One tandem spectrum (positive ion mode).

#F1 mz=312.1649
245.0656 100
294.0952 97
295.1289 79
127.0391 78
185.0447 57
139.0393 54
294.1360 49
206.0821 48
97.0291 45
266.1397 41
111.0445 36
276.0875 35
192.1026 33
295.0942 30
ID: Tentative composition C12H26NO8+. Another ion of the same compound would help confirm this. Eluted at 1.3 min.

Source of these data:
Source given for the study: environmental samples
Mass spectrometer: Q Exactive
Preparation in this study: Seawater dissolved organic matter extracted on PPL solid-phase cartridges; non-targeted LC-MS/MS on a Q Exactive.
Extract: PPL solid-phase extraction
Setting: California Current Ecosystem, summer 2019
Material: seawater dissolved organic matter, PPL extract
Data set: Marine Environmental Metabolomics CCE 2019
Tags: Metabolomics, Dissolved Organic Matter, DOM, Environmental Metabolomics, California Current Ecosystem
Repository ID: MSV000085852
